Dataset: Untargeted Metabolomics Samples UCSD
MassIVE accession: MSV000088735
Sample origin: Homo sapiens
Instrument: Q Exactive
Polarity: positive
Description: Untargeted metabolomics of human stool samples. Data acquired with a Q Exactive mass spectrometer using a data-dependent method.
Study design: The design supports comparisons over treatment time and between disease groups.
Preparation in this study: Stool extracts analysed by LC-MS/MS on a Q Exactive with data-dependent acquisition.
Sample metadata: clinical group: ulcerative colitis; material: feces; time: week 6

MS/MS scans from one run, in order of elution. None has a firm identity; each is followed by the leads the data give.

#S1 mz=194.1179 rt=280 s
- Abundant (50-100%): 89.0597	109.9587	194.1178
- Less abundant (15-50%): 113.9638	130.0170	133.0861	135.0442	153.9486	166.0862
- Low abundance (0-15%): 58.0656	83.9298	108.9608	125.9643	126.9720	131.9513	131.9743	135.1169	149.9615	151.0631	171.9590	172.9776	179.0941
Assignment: Ion formula probably C11H16NO2+. This spectrum alone may not be enough to confirm it.

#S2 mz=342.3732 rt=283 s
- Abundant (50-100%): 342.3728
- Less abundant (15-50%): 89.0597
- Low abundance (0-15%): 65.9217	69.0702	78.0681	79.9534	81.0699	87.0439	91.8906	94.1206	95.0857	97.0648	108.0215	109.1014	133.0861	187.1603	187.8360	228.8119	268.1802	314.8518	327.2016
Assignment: Fragments with one fitting formula: 133.0861 C6H13O3+, 109.1014 C8H13+, 97.0648 C6H9O+, 95.0857 C7H11+, 89.0597 C4H9O2+, 87.0439 C4H7O2+, 81.0699 C6H9+, 69.0702 C5H9+. No formula scored well. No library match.

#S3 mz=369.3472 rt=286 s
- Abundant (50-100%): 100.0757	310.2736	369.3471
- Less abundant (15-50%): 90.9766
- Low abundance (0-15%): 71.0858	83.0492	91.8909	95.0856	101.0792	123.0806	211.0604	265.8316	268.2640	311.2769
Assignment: Ion formula probably C22H45N2O2+. Estimated probability 0.66.
Ranked candidates for C22H45N2O2 [M]+: CCCCCCCCCCCCCC(=O)N(CCC[N+](C)(C)C)C(C)=O (in silico), p=0.13 | none of these, p=0.87
Assigned peaks: 71.0858 = C5H11+ | 83.0492 = C5H7O+ | 95.0856 = C7H11+ | 100.0757 = C5H10NO+ | 123.0806 = C8H11O+ | 268.2640 = C17H34NO+ | 310.2736 = C19H36NO2+ | 369.3471 = C22H45N2O2+ (precursor)
